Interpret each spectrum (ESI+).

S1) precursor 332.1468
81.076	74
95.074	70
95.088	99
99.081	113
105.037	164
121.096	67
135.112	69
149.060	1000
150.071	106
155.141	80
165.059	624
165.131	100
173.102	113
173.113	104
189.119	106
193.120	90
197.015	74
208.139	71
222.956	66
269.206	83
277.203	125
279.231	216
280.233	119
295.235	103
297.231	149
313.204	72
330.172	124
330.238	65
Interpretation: Composition C18H22NO5+; not identified further. This scan alone may not settle the call. Some main peaks are unassigned, so the spectrum may be mixed. Retention 282 s.

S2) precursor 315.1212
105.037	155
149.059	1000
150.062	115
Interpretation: Likely Diethylene glycol dibenzoate, O=C(OCCOCCOC(=O)c1ccccc1)c1ccccc1 (C18H18O5, [M+H]+). This scan alone may not settle the call. Confidence 0.87. Retention 280 s.
Peak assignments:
  149.059 C9H9O2+ (*CCOC(=O)c1ccccc1)
Ranked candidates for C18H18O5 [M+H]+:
  87% Diethylene glycol dibenzoate, O=C(OCCOCCOC(=O)c1ccccc1)c1ccccc1
  13% something else

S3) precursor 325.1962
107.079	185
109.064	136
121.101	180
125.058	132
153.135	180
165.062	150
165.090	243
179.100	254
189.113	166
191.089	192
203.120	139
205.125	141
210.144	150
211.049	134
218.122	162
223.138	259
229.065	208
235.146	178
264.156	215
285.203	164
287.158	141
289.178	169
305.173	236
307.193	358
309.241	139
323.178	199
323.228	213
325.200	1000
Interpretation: Best ion formula, uncertain: C18H29O5+. This scan alone may not settle the call. Some main peaks are unassigned, so the spectrum may be mixed. Retention 267 s.

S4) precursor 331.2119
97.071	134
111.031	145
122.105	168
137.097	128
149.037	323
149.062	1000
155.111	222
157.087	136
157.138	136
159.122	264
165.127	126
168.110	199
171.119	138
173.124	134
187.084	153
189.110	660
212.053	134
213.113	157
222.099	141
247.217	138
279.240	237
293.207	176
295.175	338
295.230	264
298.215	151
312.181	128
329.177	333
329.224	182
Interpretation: Composition C17H31O6+; not identified further. This scan alone may not settle the call. Some main peaks are unassigned, so the spectrum may be mixed. Retention 285 s.

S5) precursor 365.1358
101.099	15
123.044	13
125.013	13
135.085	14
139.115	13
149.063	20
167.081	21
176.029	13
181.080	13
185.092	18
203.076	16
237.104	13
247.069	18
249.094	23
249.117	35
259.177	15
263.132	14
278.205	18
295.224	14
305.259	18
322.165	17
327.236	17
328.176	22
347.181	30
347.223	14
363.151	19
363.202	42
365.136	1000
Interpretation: Composition C20H22NaO5+; not identified further. This ion alone may not settle the call. Retention 285 s.

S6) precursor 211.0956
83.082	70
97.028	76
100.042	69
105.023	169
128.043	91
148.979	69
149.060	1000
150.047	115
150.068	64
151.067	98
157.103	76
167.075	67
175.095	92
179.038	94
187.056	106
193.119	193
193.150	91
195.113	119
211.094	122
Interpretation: Likely 2-(2-Hydroxyethoxy)ethyl benzoate, O=C(OCCOCCO)c1ccccc1 (C11H14O4, [M+H]+). Likely class: Benzene and substituted derivatives. This scan alone may not settle the call. Confidence 0.76. Retention 274 s.
Peak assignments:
  97.028 C5H5O2+
  149.060 C9H9O2+ (*CCOC(=O)c1ccccc1)
  211.094 precursor
Ranked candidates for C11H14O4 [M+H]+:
  76% 2-(2-Hydroxyethoxy)ethyl benzoate, O=C(OCCOCCO)c1ccccc1
  24% something else

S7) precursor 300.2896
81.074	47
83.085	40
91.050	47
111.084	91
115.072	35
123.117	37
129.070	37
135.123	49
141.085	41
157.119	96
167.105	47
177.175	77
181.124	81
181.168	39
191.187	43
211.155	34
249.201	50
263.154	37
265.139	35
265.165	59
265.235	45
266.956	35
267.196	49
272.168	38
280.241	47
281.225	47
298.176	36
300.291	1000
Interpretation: Best ion formula, uncertain: C18H38NO2+. Retention 288 s.

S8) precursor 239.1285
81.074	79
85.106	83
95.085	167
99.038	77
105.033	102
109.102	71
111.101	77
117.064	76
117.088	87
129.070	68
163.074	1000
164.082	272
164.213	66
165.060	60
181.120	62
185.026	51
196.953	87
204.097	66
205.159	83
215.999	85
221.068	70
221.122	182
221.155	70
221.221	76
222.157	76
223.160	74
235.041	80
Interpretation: Likely formula C13H18O4 ([M+H]+, ion C13H19O4+). This scan alone may not settle the call. Confidence 0.88. Retention 281 s.
Peak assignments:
  95.085 C7H11+
  105.033 C7H5O+
  109.102 C8H13+
  129.070 C10H9+
  163.074 C10H11O2+ (loss of C3H8O2)
Ranked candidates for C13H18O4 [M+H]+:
  30% 1-(2-hydroxypropoxy)propan-2-yl benzoate, CC(O)COCC(C)OC(=O)c1ccccc1
  7% 1-(1-hydroxypropan-2-yloxy)propan-2-yl benzoate, CC(CO)OCC(C)OC(=O)c1ccccc1
  63% something else

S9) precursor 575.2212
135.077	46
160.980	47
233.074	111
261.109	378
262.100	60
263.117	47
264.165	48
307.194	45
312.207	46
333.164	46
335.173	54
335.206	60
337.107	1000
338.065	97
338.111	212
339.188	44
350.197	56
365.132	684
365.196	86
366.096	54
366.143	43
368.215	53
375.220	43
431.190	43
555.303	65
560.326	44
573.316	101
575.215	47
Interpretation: Likely formula C31H36O9 ([M+Na]+, ion C31H36NaO9+). Confidence 0.74. Retention 280 s.
Peak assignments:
  135.077 C7H12NaO+
  261.109 C13H18NaO4+
  335.173 C15H27O8+
  365.132 C20H22NaO5+
  375.220 C22H31O5+
  431.190 C27H27O5+

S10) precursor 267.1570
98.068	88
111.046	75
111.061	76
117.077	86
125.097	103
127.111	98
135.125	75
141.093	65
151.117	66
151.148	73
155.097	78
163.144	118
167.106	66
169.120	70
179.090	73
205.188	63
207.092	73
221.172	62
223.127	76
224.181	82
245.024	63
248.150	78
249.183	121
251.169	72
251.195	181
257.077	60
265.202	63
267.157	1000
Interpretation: Best ion formula, uncertain: C15H23O4+. This scan alone may not settle the call. Retention 288 s.

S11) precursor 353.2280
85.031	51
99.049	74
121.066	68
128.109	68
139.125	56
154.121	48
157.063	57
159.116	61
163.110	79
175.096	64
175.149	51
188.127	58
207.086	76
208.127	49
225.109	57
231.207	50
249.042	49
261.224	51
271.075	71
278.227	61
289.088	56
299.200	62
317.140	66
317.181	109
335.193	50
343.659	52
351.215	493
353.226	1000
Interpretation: Low-mass fragments fit 139.125 C8H15N2+, 128.109 C7H14NO+. Retention 276 s.

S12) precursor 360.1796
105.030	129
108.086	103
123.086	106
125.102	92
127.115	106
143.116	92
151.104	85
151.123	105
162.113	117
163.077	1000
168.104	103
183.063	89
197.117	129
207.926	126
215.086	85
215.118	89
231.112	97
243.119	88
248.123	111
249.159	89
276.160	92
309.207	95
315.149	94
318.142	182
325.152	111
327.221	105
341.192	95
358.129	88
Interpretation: Best ion formula, uncertain: C20H26NO5+. Some main peaks are unassigned, so the spectrum may be mixed. Retention 273 s.

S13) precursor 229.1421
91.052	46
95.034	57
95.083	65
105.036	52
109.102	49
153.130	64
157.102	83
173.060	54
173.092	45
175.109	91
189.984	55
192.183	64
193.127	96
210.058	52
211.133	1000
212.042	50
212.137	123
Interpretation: Best ion formula, uncertain: C12H21O4+. Confidence 0.69. Retention 267 s.
Peak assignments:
  95.034 C2H7O4+
  109.102 C8H13+
  157.102 C12H13+ (loss of H8O4)
  211.133 C12H19O3+ (loss of H2O)

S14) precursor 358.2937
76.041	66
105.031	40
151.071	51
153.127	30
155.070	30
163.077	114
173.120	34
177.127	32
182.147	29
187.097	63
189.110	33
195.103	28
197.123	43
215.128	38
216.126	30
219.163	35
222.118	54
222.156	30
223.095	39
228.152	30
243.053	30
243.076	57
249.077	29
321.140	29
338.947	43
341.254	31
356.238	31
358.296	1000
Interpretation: Best ion formula, uncertain: C20H40NO4+. The call may need more than this one scan. Retention 284 s.

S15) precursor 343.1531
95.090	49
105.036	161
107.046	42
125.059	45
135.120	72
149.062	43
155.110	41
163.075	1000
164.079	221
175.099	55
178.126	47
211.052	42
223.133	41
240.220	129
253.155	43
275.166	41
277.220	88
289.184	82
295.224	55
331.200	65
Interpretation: [M+H]+ of C20H22O5; best candidate, uncertain: Di(propylene glycol) dibenzoate, CC(COCC(C)OC(=O)c1ccccc1)OC(=O)c1ccccc1. Confidence 0.60. Retention 276 s.
Peak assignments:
  125.059 C7H9O2+
  163.075 C10H11O2+
  223.133 C13H19O3+
Ranked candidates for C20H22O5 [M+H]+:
  60% Di(propylene glycol) dibenzoate, CC(COCC(C)OC(=O)c1ccccc1)OC(=O)c1ccccc1
  3% 2-(2-benzoyloxypropoxy)propyl benzoate, CC(COC(=O)c1ccccc1)OCC(C)OC(=O)c1ccccc1
  37% something else

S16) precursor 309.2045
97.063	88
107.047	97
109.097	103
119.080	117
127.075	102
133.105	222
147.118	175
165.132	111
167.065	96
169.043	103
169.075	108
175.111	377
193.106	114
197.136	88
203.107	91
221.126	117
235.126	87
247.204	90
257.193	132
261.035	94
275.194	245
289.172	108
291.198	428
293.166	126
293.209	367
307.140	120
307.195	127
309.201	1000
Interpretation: Low-mass fragments fit 119.080 C4H11N2O2+. Formula candidates: C18H29O4+ 0.20. Retention 279 s.

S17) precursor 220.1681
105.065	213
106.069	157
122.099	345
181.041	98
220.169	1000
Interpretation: Composition C14H22NO+; not identified further. Retention 286 s.

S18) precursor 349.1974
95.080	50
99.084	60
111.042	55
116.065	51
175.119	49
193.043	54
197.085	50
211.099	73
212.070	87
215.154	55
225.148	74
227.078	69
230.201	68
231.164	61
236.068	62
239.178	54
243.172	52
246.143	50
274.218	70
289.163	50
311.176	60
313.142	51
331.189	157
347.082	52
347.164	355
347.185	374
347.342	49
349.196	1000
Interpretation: Best ion formula, uncertain: C18H30NaO5+. This ion alone may not settle the call. Retention 276 s.

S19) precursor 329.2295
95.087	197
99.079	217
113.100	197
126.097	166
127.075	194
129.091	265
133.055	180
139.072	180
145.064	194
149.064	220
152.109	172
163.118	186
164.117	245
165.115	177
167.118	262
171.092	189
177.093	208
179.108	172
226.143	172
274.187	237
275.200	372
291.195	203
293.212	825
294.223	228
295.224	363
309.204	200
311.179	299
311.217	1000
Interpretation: Best ion formula, uncertain: C18H33O5+. This scan alone may not settle the call. Retention 274 s.

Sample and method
Source: Homo sapiens
Mass spectrometer: maXis
Study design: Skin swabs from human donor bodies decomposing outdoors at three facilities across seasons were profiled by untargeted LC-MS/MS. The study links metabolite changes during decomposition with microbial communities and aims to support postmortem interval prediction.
Sample: clinical group: deceased; material: skin swab; method: reverse phase C18, positive ESI, maXis II; extract: 80% methanol; treatment: decomposition of donor body outdoors
Title: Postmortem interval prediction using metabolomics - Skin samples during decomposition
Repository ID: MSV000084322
